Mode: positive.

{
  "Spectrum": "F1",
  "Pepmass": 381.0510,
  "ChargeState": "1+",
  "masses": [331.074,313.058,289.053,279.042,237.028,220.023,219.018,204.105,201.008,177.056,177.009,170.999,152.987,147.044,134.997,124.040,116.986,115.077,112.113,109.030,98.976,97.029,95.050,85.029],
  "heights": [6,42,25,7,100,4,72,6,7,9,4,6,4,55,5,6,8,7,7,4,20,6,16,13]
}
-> Low-mass fragments fit 97.029 C5H5O2+, 85.029 C4H5O2+. No formula scored well. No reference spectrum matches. Retention 2.2 min.

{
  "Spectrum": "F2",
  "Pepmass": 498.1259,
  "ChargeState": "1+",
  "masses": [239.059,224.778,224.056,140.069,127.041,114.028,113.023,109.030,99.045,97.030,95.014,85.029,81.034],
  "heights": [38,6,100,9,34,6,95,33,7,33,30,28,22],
  "annotation": ["C14H9NO3+•","","C10H10NO5+","","","","C5H5O3+","","C5H7O2+","","C5H3O2+","C4H5O2+","C5H5O+"]
}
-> Best ion formula, uncertain: C21H24NO13+. Retention 2.9 min.

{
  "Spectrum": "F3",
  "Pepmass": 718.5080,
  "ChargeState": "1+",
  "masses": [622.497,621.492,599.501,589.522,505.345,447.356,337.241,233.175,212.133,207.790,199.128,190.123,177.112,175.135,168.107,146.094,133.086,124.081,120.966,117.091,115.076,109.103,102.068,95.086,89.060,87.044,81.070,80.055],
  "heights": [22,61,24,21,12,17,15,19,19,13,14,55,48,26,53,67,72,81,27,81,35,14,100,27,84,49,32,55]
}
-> Low-mass fragments fit 133.086 C6H13O3+, 117.091 C6H13O2+, 115.076 C6H11O2+, 95.086 C7H11+, 89.060 C4H9O2+, 87.044 C4H7O2+, 81.070 C6H9+. Often a marker: 133.086 (polyethylene glycol unit), 89.060 (polyethylene glycol unit); isomers are possible. No formula scored well. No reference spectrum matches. Retention 6.7 min.

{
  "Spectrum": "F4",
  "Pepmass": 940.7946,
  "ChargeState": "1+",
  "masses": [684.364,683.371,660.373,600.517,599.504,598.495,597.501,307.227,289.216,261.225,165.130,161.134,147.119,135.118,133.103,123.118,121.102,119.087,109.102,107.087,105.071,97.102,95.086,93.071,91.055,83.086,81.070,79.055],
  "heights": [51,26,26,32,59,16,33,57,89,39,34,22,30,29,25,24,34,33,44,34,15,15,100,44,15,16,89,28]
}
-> Low-mass fragments fit 123.118 C9H15+, 105.071 C8H9+, 97.102 C7H13+, 95.086 C7H11+, 83.086 C6H11+, 81.070 C6H9+. No formula scored well. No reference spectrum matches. Retention 6.8 min.

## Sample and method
Organism or sample type: Zea mays
Acquired on: Q-Exactive
Preparation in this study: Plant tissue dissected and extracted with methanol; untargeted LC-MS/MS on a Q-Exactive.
Material: corn plant tissue
Treatment: untreated control
Extract: methanol
Project: Corn-Bacillus Interaction V
Tags: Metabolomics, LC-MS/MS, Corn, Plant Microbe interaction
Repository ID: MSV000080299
